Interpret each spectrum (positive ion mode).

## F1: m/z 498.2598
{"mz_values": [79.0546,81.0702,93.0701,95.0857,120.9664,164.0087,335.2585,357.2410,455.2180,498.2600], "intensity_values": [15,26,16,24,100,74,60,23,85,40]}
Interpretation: Ion formula C23H42NNaO7P+; adduct and structure open. Likely class: Glycerophospholipids. tR 683 s.
Peaks: 79.0546 C6H7+; 81.0702 C6H9+; 93.0701 C7H9+; 95.0857 C7H11+; 164.0087 C2H8NNaO4P+; 335.2585 C21H35O3+ loss of C2H7NNaO4P; 455.2180 C21H37NaO7P+ loss of C2H5N; 498.2600 C23H42NNaO7P+ precursor

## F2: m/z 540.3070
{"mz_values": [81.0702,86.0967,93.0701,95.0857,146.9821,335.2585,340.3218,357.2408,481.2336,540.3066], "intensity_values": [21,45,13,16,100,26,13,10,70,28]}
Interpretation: A weak lead: LPC 18:3, C26H48NO7P, [M+Na]+. tR 684 s.
Peaks: 81.0702 C6H9+; 86.0967 C5H12N+; 93.0701 C7H9+; 95.0857 C7H11+; 146.9821 C2H5NaO4P+; 335.2585 C21H35O3+; 340.3218 C21H42NO2+ loss of C5H6NaO5P; 481.2336 C23H39NaO7P+ loss of C3H9N; 540.3066 C26H48NNaO7P+ precursor

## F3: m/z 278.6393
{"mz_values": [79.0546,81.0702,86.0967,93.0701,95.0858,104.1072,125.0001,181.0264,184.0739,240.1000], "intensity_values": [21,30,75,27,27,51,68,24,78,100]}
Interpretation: No confident formula. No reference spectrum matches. tR 684 s.

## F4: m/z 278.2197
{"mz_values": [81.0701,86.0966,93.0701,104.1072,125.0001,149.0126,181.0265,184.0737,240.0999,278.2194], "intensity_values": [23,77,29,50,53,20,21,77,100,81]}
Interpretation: Small ions: 104.1072 C5H14NO+, 86.0966 C5H12N+, 81.0701 C6H9+. Possible markers: 104.1072 (choline). No confident formula. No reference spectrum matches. tR 685 s.

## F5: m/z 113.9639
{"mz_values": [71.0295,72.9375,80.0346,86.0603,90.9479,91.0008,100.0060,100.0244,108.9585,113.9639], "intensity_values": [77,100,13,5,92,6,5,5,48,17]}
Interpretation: Likely iron adduct ion: FeC2H4NO+. tR 686 s.

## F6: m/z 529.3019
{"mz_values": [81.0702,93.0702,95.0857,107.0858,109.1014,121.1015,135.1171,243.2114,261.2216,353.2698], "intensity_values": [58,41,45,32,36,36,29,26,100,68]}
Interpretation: C27H45O10+; most likely C27H44O10 as [M+H]+. No structure assigned. Likely class: Fatty Acyls. tR 690 s.
Peaks: 81.0702 C6H9+; 93.0702 C7H9+; 95.0857 C7H11+; 107.0858 C8H11+; 109.1014 C8H13+; 121.1015 C9H13+; 135.1171 C10H15+; 243.2114 C18H27+; 261.2216 C18H29O+; 353.2698 C21H37O4+ loss of C6H8O6
Chance of each structure for C27H44O10 [M+H]+: CCC=CCC=CCC=CCCCCCCCC(=O)OCC(O)COC1OC(C(=O)O)C(O)C(O)C1O (in silico): 0.13; something else: 0.87

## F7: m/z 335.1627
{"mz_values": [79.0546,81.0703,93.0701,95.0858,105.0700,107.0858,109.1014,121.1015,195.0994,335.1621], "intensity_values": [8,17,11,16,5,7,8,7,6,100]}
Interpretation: Small ions: 121.1015 C9H13+, 109.1014 C8H13+, 107.0858 C8H11+, 105.0700 C8H9+, 95.0858 C7H11+, 93.0701 C7H9+, 81.0703 C6H9+, 79.0546 C6H7+. Candidate ion formulas, none certain: C20H22F3O+, score 0.17. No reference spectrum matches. tR 696 s.

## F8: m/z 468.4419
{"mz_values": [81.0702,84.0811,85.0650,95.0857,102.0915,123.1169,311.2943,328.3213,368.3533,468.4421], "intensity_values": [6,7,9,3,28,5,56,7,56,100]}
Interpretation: Likely CCCCCCCCCCCCCCCCCC(=O)OCCN1C(C)(C)CC(O)CC1(C)C or a close isomer (C29H57NO3, [M+H]+). Likely class: Fatty Acyls. tR 700 s.
Peaks: 81.0702 C6H9+; 84.0811 C5H10N+; 85.0650 C5H9O+; 95.0857 C7H11+; 102.0915 C5H12NO+; 123.1169 C9H15+; 311.2943 C20H39O2+ loss of C9H19NO; 328.3213 C20H42NO2+ loss of C9H16O; 368.3533 C23H46NO2+ loss of C6H12O; 468.4421 C29H58NO3+ precursor
Chance of each structure for C29H57NO3 [M+H]+: CCCCCCCCCCCCCCCCCC(=O)OCCN1C(C)(C)CC(O)CC1(C)C: 0.71; something else: 0.29

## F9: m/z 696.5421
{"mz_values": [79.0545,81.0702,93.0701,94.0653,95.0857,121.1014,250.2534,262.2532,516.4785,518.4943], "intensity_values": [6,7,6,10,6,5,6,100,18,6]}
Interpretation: A weak lead: HexCer 34:3;O2, C40H73NO8, [M+H]+. tR 701 s.
Peaks: 79.0545 C6H7+; 81.0702 C6H9+; 93.0701 C7H9+; 94.0653 C6H8N+; 95.0857 C7H11+; 121.1014 C9H13+; 250.2534 C17H32N+; 262.2532 C18H32N+; 516.4785 C34H62NO2+ loss of C6H12O6; 518.4943 C34H64NO2+ loss of C6H10O6

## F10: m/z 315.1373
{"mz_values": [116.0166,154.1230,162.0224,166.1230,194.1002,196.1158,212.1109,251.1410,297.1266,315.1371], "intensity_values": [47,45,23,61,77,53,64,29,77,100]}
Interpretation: Mass differences fit H2O to 297.1266. Candidate ion formulas, none certain: C14H23N2O4S+, score 0.85. The first would be C14H22N2O4S as [M+H]+. Under C14H23N2O4S+: fragments: 297.1266 C14H21N2O3S+, 212.1109 C11H18NOS+, 196.1158 C11H18NS+, 194.1002 C11H16NS+, 166.1230 C10H16NO+, 162.0224 C5H8NO3S+, 154.1230 C9H16NO+, 116.0166 C4H6NOS+. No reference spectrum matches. tR 703 s.

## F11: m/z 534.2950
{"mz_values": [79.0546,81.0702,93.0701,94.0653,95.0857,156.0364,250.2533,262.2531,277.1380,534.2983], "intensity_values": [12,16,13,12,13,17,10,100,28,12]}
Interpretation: Best ion formula, uncertain: C29H39F3N3O3+. tR 709 s.
Peaks: 81.0702 C6H9+; 93.0701 C7H9+; 94.0653 C6H8N+; 95.0857 C7H11+; 156.0364 C6H4F2N3+; 250.2533 C17H32N+; 262.2531 C18H32N+; 277.1380 C20H18F+; 534.2983 C29H39F3N3O3+ precursor
Chance of each structure for C29H38F3N3O3 [M+H]+: CC1(O)CCC2(C)C(CCC3C2CCC2(C)C(C(=O)Cn4nnc5ccc(OC(F)(F)F)cc54)CCC32)C1: 0.20; CC1(O)CCC2(C)C(CCC3C2CCC2(C)C(C(=O)Cn4nnc5cc(OC(F)(F)F)ccc54)CCC32)C1: 0.11; CC1(O)CCC2(C)C(CCC3C2CCC2(C)C(C(=O)Cn4nc5ccc(OC(F)(F)F)cc5n4)CCC32)C1: 0.05; something else: 0.64

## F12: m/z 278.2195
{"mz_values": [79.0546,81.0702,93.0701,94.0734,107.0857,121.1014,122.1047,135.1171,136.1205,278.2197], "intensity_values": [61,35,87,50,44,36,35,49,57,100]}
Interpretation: Ion formula C18H29O2+; adduct and structure open. Likely class: Fatty Acyls. The selected precursor is its M+1 isotope peak. tR 709 s.

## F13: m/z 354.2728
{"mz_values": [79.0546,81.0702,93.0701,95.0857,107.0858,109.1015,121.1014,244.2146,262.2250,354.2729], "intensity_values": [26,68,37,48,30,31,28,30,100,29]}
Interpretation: Ion formula C21H37O4+; adduct and structure open. The selected precursor is its M+1 isotope peak. tR 717 s.

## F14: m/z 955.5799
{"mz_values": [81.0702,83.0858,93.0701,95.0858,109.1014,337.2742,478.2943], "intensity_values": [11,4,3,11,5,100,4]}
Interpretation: Best ion formula, uncertain: C46H89N2O14P2+. Likely class: Glycerophospholipids. tR 717 s.
Peaks: 81.0702 C6H9+; 83.0858 C6H11+; 95.0858 C7H11+; 109.1014 C8H13+; 337.2742 C21H37O3+

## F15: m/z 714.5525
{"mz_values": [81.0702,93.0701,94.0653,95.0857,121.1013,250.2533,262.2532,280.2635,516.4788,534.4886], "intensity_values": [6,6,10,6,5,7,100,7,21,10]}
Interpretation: A weak lead: HexCer 34:2;O3, C40H75NO9, [M+H]+. tR 721 s.
Peaks: 81.0702 C6H9+; 93.0701 C7H9+; 94.0653 C6H8N+; 95.0857 C7H11+; 121.1013 C9H13+; 250.2533 C17H32N+; 262.2532 C18H32N+; 280.2635 C18H34NO+; 516.4788 C34H62NO2+ loss of C6H14O7; 534.4886 C34H64NO3+ loss of C6H12O6

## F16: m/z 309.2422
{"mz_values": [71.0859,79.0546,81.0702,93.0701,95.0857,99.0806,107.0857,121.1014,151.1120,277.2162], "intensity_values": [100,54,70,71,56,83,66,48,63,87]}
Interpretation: Probably FA 18:3;O methyl ester, C19H32O3, as [M+H]+. tR 722 s.
Peaks: 71.0859 C5H11+; 79.0546 C6H7+; 81.0702 C6H9+; 93.0701 C7H9+; 95.0857 C7H11+; 99.0806 C6H11O+; 107.0857 C8H11+; 121.1014 C9H13+ loss of C10H20O3; 151.1120 C10H15O+ loss of C9H18O2; 277.2162 C18H29O2+ loss of CH4O

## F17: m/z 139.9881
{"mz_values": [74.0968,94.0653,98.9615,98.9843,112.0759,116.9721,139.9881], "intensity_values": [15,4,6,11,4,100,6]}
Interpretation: Likely inorganic or metal-containing ion. tR 729 s.

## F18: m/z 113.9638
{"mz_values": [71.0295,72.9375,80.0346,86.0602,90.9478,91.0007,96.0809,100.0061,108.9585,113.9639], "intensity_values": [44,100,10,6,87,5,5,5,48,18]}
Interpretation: Likely iron adduct ion: FeC2H4NO+. tR 731 s.

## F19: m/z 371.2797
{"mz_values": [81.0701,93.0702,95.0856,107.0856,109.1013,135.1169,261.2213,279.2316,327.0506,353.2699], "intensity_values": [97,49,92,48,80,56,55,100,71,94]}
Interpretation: A weak lead: MG 18:2;O, C21H38O5, [M+H]+. tR 733 s.
Peaks: 81.0701 C6H9+; 93.0702 C7H9+; 95.0856 C7H11+; 107.0856 C8H11+; 109.1013 C8H13+; 135.1169 C10H15+; 261.2213 C18H29O+ loss of C3H10O4; 279.2316 C18H31O2+ loss of C3H8O3; 353.2699 C21H37O4+ loss of H2O

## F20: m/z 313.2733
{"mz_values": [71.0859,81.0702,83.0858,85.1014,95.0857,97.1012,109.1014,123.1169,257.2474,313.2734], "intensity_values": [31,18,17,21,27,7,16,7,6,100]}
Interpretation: Probably MG 16:0, C19H38O4, as [M+H-H2O]+. tR 735 s.
Peaks: 71.0859 C5H11+; 81.0702 C6H9+; 83.0858 C6H11+; 85.1014 C6H13+; 95.0857 C7H11+; 97.1012 C7H13+; 109.1014 C8H13+; 123.1169 C9H15+ loss of C10H22O3; 257.2474 C16H33O2+ loss of C3H4O; 313.2734 C19H37O3+ precursor

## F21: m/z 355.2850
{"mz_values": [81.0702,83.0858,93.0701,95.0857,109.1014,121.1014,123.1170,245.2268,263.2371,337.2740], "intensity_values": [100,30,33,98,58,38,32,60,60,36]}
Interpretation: C21H39O4+; most likely C21H38O4 as [M+H]+. No structure assigned. tR 739 s.
Peaks: 81.0702 C6H9+; 83.0858 C6H11+; 93.0701 C7H9+; 95.0857 C7H11+; 109.1014 C8H13+; 121.1014 C9H13+; 123.1170 C9H15+; 245.2268 C18H29+ loss of C3H10O4; 263.2371 C18H31O+ loss of C3H8O3; 337.2740 C21H37O3+ loss of H2O

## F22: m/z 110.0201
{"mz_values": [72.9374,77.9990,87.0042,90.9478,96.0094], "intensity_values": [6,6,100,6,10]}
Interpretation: Likely magnesium adduct ion: MgC2H4N3O+. tR 744 s.

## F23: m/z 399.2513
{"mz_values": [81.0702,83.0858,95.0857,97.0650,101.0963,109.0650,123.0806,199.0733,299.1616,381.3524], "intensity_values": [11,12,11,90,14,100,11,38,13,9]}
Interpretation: [M+H]+ of C18H39O7P; best candidate, uncertain: Tri(butoxyethyl)phosphate, CCCCOCCOP(=O)(OCCOCCCC)OCCOCCCC. Likely class: Organic phosphoric acids and derivatives. tR 745 s.
Peaks: 81.0702 C6H9+; 83.0858 C6H11+; 95.0857 C7H11+; 97.0650 C6H9O+; 101.0963 C6H13O+; 109.0650 C7H9O+; 123.0806 C8H11O+; 199.0733 C6H16O5P+; 299.1616 C12H28O6P+ loss of C6H12O
Chance of each structure for C18H39O7P [M+H]+: Tri(butoxyethyl)phosphate, CCCCOCCOP(=O)(OCCOCCCC)OCCOCCCC: 0.59; tris[2-(2-methylpropoxy)ethyl] phosphate, CC(C)COCCOP(=O)(OCCOCC(C)C)OCCOCC(C)C: 0.05; tris(6-hydroxyhexyl) phosphate, O=P(OCCCCCCO)(OCCCCCCO)OCCCCCCO: 0.03; tris(2-butan-2-yloxyethyl) phosphate, CCC(C)OCCOP(=O)(OCCOC(C)CC)OCCOC(C)CC: 0.03; something else: 0.30

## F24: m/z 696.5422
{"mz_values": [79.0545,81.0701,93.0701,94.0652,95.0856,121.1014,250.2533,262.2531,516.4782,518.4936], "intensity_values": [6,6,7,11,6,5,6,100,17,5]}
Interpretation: A weak lead: HexCer 34:3;O2, C40H73NO8, [M+H]+. tR 745 s.
Peaks: 79.0545 C6H7+; 81.0701 C6H9+; 93.0701 C7H9+; 94.0652 C6H8N+; 95.0856 C7H11+; 121.1014 C9H13+; 250.2533 C17H32N+; 262.2531 C18H32N+; 516.4782 C34H62NO2+ loss of C6H12O6; 518.4936 C34H64NO2+ loss of C6H10O6

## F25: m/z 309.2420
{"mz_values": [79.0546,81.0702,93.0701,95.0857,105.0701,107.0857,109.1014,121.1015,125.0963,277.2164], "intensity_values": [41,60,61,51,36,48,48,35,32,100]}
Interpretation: Probably FA 18:3;O methyl ester, C19H32O3, as [M+H]+. tR 747 s.
Peaks: 79.0546 C6H7+; 81.0702 C6H9+; 93.0701 C7H9+; 95.0857 C7H11+; 105.0701 C8H9+; 107.0857 C8H11+; 109.1014 C8H13+; 121.1015 C9H13+ loss of C10H20O3; 125.0963 C8H13O+ loss of C11H20O2; 277.2164 C18H29O2+ loss of CH4O

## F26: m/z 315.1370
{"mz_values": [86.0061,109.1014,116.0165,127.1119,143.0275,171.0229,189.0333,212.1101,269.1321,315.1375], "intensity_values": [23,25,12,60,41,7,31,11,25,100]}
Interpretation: Mass differences fit CH2O2 to 269.1321. Candidate ion formulas, none certain: C14H23N2O4S+, score 0.78. The first would be C14H22N2O4S as [M+H]+. Under C14H23N2O4S+: fragment formulas: 269.1321 C13H21N2O2S+, 212.1101 C11H18NOS+, 189.0333 C6H9N2O3S+, 143.0275 C5H7N2OS+, 127.1119 C8H15O+, 116.0165 C4H6NOS+, 109.1014 C8H13+, 86.0061 C3H4NS+. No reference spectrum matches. tR 752 s.

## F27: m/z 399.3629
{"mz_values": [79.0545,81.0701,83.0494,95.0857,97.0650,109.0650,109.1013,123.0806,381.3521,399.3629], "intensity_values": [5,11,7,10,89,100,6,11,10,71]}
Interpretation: [M+H]+ of C28H46O; best candidate, uncertain: campest-4-en-3-one, CC(C)C(C)CCC(C)C1CCC2C3CCC4=CC(=O)CCC4(C)C3CCC12C. Likely class: Steroids and steroid derivatives. tR 752 s.
Peaks: 79.0545 C6H7+; 81.0701 C6H9+; 83.0494 C5H7O+; 95.0857 C7H11+; 97.0650 C6H9O+; 109.0650 C7H9O+; 109.1013 C8H13+; 123.0806 C8H11O+; 381.3521 C28H45+ loss of H2O; 399.3629 C28H47O+ precursor
Chance of each structure for C28H46O [M+H]+: campest-4-en-3-one, CC(C)C(C)CCC(C)C1CCC2C3CCC4=CC(=O)CCC4(C)C3CCC12C: 0.70; CCC(C)CCCC(C)C1CCC2C3CCC4=CC(=O)CCC4(C)C3CCC12C: 0.03; something else: 0.27

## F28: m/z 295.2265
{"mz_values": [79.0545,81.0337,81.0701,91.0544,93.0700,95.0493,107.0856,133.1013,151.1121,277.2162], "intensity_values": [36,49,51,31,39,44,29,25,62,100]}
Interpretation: A weak lead: FA 18:3;O, C18H30O3, [M+H]+. tR 757 s.
Peaks: 79.0545 C6H7+; 81.0337 C5H5O+; 81.0701 C6H9+; 91.0544 C7H7+; 93.0700 C7H9+; 95.0493 C6H7O+; 107.0856 C8H11+ loss of C10H20O3; 133.1013 C10H13+ loss of C8H18O3; 151.1121 C10H15O+ loss of C8H16O2; 277.2162 C18H29O2+ loss of H2O

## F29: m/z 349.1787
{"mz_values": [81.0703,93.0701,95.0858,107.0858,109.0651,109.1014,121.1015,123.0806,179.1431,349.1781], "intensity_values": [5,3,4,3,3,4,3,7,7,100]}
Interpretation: Small ions: 123.0806 C8H11O+, 121.1015 C9H13+, 109.1014 C8H13+, 109.0651 C7H9O+, 107.0858 C8H11+, 95.0858 C7H11+, 93.0701 C7H9+, 81.0703 C6H9+. Candidate ion formulas, none certain: C16H30O6P+, score 0.15; C23H25O3+, score 0.11. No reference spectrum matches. tR 758 s.

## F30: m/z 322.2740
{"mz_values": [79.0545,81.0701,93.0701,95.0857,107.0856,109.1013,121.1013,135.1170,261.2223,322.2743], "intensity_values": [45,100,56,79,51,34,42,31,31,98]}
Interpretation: A weak lead: NAE 18:3, C20H35NO2, [M+H]+. tR 759 s.
Peaks: 79.0545 C6H7+; 81.0701 C6H9+; 93.0701 C7H9+; 95.0857 C7H11+; 107.0856 C8H11+; 109.1013 C8H13+; 121.1013 C9H13+; 135.1170 C10H15+ loss of C10H21NO2; 261.2223 C18H29O+ loss of C2H7NO; 322.2743 C20H36NO2+ precursor

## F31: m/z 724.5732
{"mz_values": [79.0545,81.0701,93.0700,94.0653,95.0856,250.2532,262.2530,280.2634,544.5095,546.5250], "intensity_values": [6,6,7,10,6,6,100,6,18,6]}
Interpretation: Probably HexCer 36:3;O2, C42H77NO8, as [M+H]+. tR 764 s.
Peaks: 79.0545 C6H7+; 81.0701 C6H9+; 93.0700 C7H9+; 94.0653 C6H8N+; 95.0856 C7H11+; 250.2532 C17H32N+; 262.2530 C18H32N+; 280.2634 C18H34NO+; 544.5095 C36H66NO2+ loss of C6H12O6; 546.5250 C36H68NO2+ loss of C6H10O6

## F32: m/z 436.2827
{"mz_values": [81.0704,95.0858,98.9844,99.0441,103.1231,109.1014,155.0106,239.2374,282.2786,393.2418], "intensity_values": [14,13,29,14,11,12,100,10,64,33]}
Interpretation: Probably LPE 16:0, C21H44NO7P, as [M+H-H2O]+. tR 764 s.
Peaks: 81.0704 C6H9+; 95.0858 C7H11+; 98.9844 H4O4P+; 99.0441 C5H7O2+; 109.1014 C8H13+; 155.0106 C3H8O5P+; 239.2374 C16H31O+ loss of C5H12NO5P; 282.2786 C18H36NO+ loss of C3H7O5P; 393.2418 C19H38O6P+ loss of C2H5N

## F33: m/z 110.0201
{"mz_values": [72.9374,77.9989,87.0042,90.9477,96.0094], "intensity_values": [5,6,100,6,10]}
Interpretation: Likely magnesium adduct ion: MgC2H4N3O+. tR 767 s.

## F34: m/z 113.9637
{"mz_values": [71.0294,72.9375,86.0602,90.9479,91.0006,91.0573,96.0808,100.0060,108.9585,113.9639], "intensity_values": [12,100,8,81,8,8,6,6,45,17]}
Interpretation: Likely iron adduct ion: FeC2H4NO+. tR 768 s.

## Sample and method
Source given for the study: Solanum lycopersicum
Instrument: Q Exactive
Extract: methanol-water (1:1)
Method: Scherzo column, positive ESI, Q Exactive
Project: Tomato Endophyte Positive Mode
Keywords: Tomato, Endophyte
Repository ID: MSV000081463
